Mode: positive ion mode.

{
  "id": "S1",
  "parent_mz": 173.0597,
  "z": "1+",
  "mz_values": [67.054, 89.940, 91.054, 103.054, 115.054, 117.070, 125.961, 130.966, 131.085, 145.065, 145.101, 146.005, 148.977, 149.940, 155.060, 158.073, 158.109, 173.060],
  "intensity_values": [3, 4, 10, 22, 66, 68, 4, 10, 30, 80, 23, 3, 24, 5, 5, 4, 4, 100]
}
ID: Composition C11H9O2+; not identified further. This scan alone may not settle the call. Confidence 0.98. Eluted at 3.2 min.
Assigned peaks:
- 91.054: C7H7+ (C4H2O2 lost)
- 103.054: C8H7+ (C3H2O2 lost)
- 115.054: C9H7+ (C2H2O2 lost)
- 117.070: C9H9+ (C2O2 lost)
- 145.065: C10H9O+ (CO lost)
- 173.060: precursor

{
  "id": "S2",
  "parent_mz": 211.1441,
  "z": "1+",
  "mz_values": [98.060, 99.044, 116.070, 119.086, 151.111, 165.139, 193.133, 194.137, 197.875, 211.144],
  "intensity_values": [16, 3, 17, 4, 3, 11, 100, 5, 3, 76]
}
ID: Tentatively 8-(1H-imidazol-5-yl)octanoic acid, O=C(O)CCCCCCCc1cnc[nH]1 (C11H18N2O2, [M+H]+). Confidence 0.52. Eluted at 2.0 min.
Ranked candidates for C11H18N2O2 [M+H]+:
- 8-(1H-imidazol-5-yl)octanoic acid, O=C(O)CCCCCCCc1cnc[nH]1, p=52%
- not listed, p=48%
Assigned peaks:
- 98.060: C5H8NO+
- 116.070: C5H10NO2+ (C6H9N lost)
- 165.139: C10H17N2+ (CH2O2 lost)
- 193.133: C11H17N2O+ (H2O lost)
- 211.144: precursor

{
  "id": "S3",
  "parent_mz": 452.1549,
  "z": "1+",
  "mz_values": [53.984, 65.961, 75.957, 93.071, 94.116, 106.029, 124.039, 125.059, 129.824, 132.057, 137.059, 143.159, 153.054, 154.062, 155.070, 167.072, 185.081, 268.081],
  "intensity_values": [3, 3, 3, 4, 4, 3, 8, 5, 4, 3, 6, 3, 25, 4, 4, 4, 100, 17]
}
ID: C21H26NO10+; most likely C21H25NO10 as [M+H]+. No structure assigned. Confidence 0.88. Eluted at 3.1 min.
Ranked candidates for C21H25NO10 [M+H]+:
- COc1cc(OC2OC(COC(=O)c3cccnc3)C(O)C(O)C2O)cc(OC)c1OC (in silico), p=22%
- not listed, p=78%
Assigned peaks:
- 124.039: C6H6NO2+
- 125.059: C7H9O2+
- 137.059: C8H9O2+
- 153.054: C8H9O3+
- 185.081: C9H13O4+
- 268.081: C12H14NO6+

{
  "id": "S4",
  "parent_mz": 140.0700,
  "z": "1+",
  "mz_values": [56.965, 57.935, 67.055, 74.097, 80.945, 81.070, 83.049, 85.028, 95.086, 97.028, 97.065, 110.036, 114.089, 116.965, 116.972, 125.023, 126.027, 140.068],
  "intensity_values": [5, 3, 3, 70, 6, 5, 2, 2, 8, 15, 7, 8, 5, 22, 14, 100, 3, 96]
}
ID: Low-mass fragments fit 97.065 C6H9O+, 97.028 C5H5O2+, 81.070 C6H9+, 74.097 C4H12N+. Eluted at 3.0 min.

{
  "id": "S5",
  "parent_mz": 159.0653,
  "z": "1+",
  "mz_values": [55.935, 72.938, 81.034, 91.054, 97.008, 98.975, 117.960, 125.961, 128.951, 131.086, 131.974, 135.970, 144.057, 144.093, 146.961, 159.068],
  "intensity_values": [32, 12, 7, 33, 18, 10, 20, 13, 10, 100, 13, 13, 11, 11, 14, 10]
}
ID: Tentative composition C7H11O4+. This spectrum alone may not be enough to confirm it. Eluted at 2.5 min.

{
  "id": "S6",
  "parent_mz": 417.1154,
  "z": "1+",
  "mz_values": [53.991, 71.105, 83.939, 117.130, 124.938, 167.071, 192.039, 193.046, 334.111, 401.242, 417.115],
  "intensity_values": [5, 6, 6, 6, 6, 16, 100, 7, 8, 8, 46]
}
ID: Tentative composition C19H22NaO9+. Confidence 0.74. Eluted at 3.2 min.
Ranked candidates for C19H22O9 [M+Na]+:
- COc1cc2c(c(O)c1OC)OCC(c1cc(O)c(OC)c(OC)c1O)C2O, p=7%
- COc1cc(C(=O)C(CO)Oc2c(OC)cc(O)cc2OC)cc(OC)c1O (in silico), p=4%
- not listed, p=89%
Assigned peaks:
- 167.071: C9H11O3+
- 192.039: C8H9NaO4+•
- 193.046: C8H10NaO4+
- 417.115: precursor

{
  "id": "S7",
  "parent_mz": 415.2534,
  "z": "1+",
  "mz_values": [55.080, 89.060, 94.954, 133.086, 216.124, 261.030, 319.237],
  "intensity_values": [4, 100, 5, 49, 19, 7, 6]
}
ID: [M+H]+ of C18H38O10, probably Nonaethylene glycol, OCCOCCOCCOCCOCCOCCOCCOCCOCCO. Confidence 0.71. Eluted at 2.6 min.
Ranked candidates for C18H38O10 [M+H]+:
- Nonaethylene glycol, OCCOCCOCCOCCOCCOCCOCCOCCOCCO, p=71%
- not listed, p=29%
Assigned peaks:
- 89.060: C4H9O2+ (piece *CCOCCO)
- 133.086: C6H13O3+ (piece *CCOCCOCCO)

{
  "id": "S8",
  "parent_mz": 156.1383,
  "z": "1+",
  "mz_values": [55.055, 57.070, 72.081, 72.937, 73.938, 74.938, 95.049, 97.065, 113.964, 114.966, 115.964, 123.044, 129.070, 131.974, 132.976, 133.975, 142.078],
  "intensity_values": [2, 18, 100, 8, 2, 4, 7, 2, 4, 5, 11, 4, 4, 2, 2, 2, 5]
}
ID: C9H18NO+; most likely C9H17NO as [M+H]+. No structure assigned. Confidence 0.82. Eluted at 3.4 min.
Assigned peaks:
- 57.070: C4H9+ (C5H9NO lost)
- 72.081: C4H10N+ (C5H8O lost)

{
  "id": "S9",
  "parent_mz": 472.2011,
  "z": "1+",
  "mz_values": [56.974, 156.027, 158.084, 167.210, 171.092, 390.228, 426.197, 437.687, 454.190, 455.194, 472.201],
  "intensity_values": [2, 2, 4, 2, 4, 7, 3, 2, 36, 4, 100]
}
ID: Precursor loses H2O to 454.190. Low-mass fragments fit 171.092 C11H11N2+. Tentative formulas, best first: C23H30N5O4S+ (score 0.32, explains 72%). Eluted at 2.9 min.

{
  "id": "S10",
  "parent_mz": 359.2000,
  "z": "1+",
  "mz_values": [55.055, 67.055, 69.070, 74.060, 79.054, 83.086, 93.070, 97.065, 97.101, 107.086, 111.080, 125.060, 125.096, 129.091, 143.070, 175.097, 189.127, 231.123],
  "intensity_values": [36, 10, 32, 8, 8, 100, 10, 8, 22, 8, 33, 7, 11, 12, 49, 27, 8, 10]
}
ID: Low-mass fragments fit 143.070 C7H11O3+, 129.091 C7H13O2+, 125.096 C8H13O+, 125.060 C7H9O2+, 111.080 C7H11O+, 107.086 C8H11+, 97.101 C7H13+, 97.065 C6H9O+, 93.070 C7H9+, 83.086 C6H11+, 79.054 C6H7+, 74.060 C3H8NO+, 69.070 C5H9+, 67.055 C5H7+, 55.055 C4H7+. Tentative formulas, best first: C17H31N2O4S+ (score 0.16, explains 90%). Eluted at 3.8 min.

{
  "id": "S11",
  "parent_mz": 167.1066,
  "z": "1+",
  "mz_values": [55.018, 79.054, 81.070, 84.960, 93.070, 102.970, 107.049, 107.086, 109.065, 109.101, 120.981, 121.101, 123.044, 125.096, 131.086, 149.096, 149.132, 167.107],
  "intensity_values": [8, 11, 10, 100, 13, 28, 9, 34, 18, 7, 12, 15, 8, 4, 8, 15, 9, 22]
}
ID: C10H15O2+; most likely C10H14O2 as [M+H]+. No structure assigned. Eluted at 3.1 min.

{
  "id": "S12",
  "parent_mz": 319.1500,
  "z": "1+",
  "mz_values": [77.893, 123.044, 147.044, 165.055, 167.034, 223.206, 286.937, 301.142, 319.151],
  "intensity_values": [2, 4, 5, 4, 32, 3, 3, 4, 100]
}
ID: C16H24NaO5+; most likely C16H24O5 as [M+Na]+. No structure assigned. Confidence 0.81. Eluted at 3.3 min.
Assigned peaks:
- 123.044: C7H7O2+
- 147.044: C9H7O2+
- 165.055: C9H9O3+
- 167.034: C8H7O4+
- 319.151: precursor

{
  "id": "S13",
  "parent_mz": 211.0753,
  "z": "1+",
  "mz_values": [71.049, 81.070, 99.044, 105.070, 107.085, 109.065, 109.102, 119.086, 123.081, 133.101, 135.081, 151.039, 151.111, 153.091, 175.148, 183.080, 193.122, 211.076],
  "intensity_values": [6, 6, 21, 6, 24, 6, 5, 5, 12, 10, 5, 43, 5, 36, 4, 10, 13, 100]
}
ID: Tentative composition C14H11O2+. Eluted at 3.5 min.

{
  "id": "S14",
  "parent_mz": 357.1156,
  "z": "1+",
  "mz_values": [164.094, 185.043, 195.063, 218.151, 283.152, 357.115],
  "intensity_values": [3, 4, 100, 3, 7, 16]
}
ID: Tentative composition C14H22NaO9+. Confidence 0.81. Eluted at 2.7 min.
Assigned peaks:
- 195.063: C8H12NaO4+
- 357.115: precursor

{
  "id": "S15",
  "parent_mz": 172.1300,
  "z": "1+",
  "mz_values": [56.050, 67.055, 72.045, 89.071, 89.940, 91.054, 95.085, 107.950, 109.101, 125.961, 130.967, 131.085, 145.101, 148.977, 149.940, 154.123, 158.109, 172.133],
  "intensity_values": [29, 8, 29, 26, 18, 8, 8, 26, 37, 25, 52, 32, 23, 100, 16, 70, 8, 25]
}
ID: Not annotated. Eluted at 2.6 min.

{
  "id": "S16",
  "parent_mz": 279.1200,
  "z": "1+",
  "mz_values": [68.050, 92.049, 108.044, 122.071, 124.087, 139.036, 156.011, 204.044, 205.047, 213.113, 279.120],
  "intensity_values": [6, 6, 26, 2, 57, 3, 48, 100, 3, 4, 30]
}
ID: Tentative composition C13H20NaO5+. Another ion of the same compound would help confirm this. Some main peaks are unassigned, so the spectrum may be mixed. Eluted at 2.7 min.

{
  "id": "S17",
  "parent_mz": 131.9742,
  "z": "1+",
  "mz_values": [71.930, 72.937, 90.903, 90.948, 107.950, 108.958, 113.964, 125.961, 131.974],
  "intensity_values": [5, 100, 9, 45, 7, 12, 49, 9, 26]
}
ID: Likely inorganic or metal-containing ion. Confidence 0.80. Eluted at 1.6 min.

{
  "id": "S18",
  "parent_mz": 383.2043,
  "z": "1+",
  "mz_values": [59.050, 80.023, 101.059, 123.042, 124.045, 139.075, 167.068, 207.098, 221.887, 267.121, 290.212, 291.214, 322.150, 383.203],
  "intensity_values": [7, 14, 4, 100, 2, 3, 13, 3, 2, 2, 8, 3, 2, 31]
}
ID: Tentative composition C18H32NaO7+. This scan alone may not settle the call. Confidence 0.73. Eluted at 3.8 min.
Ranked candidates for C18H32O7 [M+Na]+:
- Tributyl citrate, CCCCOC(=O)CC(O)(CC(=O)OCCCC)C(=O)OCCCC, p=38%
- not listed, p=62%
Assigned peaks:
- 59.050: C3H7O+
- 123.042: C5H8NaO2+
- 167.068: C7H12NaO3+
- 383.203: precursor

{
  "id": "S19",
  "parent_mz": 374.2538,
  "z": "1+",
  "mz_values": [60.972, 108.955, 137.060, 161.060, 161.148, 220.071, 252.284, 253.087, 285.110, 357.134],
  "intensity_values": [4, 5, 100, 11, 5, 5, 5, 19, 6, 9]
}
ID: Tentative formulas, best first: C19H36NO6+ (score 0.20, explains 39%). Eluted at 3.3 min.

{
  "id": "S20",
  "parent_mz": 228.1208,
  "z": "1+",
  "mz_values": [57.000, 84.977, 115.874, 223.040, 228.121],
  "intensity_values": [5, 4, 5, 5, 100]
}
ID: Composition C9H19NNaO4+; not identified further. Another ion of the same compound would help confirm this. Eluted at 0.6 min.

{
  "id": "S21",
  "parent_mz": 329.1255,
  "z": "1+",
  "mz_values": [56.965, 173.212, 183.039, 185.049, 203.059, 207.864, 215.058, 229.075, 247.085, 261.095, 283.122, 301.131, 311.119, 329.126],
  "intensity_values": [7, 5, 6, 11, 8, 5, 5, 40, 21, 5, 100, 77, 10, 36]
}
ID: Likely metal adduct ion. Confidence 0.79. Eluted at 3.1 min.

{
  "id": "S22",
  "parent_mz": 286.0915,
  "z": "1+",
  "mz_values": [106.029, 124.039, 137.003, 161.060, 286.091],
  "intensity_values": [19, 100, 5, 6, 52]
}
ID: C12H16NO7+; most likely C12H15NO7 as [M+H]+. No structure assigned. Confidence 0.77. Eluted at 0.4 min.
Ranked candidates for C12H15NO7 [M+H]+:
- Buchananine, O=C(OCC1OC(O)C(O)C(O)C1O)c1cccnc1, p=43%
- (2,3,4,5,6-pentahydroxycyclohexyl) pyridine-3-carboxylate, O=C(OC1C(O)C(O)C(O)C(O)C1O)c1cccnc1, p=8%
- O=C(OC1OC(CO)C(O)C(O)C1O)c1cccnc1 (in silico), p=3%
- not listed, p=46%
Assigned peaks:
- 106.029: C6H4NO+
- 124.039: C6H6NO2+
- 161.060: C10H9O2+
- 286.091: precursor

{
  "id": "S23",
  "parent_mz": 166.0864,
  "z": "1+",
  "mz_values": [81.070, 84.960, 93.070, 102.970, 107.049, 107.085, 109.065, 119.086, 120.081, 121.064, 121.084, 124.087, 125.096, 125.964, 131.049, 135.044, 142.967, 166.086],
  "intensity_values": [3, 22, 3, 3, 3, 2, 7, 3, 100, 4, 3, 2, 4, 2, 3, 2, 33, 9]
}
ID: [M+H]+ of C9H11NO2, probably Phenylalanine, NC(Cc1ccccc1)C(=O)O. Likely class: Carboxylic acids and derivatives. Confidence 0.84. Eluted at 0.5 min.
Ranked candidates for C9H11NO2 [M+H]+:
- Phenylalanine, NC(Cc1ccccc1)C(=O)O, p=84%
- not listed, p=16%
Assigned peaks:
- 109.065: C7H9O+ (C2H3NO lost)
- 120.081: C8H10N+ phenylalanine immonium
- 166.086: precursor

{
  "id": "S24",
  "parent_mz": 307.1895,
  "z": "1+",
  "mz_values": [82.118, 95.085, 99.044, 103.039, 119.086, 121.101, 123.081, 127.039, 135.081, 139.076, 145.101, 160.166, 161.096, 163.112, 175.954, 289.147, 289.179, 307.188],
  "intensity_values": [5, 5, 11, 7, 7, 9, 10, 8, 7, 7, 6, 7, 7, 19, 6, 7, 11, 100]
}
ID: Precursor loses H2O to 289.179. Tentative formulas, best first: C18H27O4+ (score 0.89, explains 59%). If C18H27O4+: peaks explained: 289.179 C18H25O3+, 163.112 C11H15O+, 161.096 C11H13O+, 145.101 C11H13+, 139.076 C8H11O2+, 135.081 C9H11O+, 127.039 C6H7O3+, 121.101 C9H13+, 119.086 C9H11+, 103.039 C4H7O3+, 99.044 C5H7O2+, 95.085 C7H11+. Eluted at 3.6 min.

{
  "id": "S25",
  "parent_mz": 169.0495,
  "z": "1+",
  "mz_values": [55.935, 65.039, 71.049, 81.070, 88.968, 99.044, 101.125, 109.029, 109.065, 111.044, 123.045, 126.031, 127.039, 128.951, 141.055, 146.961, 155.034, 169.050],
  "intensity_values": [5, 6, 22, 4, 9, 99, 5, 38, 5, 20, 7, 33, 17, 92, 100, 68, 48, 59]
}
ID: C8H9O4+; most likely C8H8O4 as [M+H]+. No structure assigned. Confidence 0.84. Eluted at 2.0 min.
Assigned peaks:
- 65.039: C5H5+
- 71.049: C4H7O+ (C4H2O3 lost)
- 99.044: C5H7O2+ (C3H2O2 lost)
- 109.029: C6H5O2+ (C2H4O2 lost)
- 111.044: C6H7O2+ (C2H2O2 lost)
- 123.045: C7H7O2+ (CH2O2 lost)
- 126.031: C6H6O3+•
- 127.039: C6H7O3+ (C2H2O lost)
- 141.055: C7H9O3+ (CO lost)
- 155.034: C7H7O4+ (CH2 lost)
- 169.050: precursor

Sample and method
Organism: Homo sapiens
Instrument: Q Exactive
Method: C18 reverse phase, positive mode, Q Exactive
Treatment: sleep restriction/sleep loss
Time: visit 2
Material: stool
Extract: ethanol-water (9:1)
Data set: ONR Primary - Stool
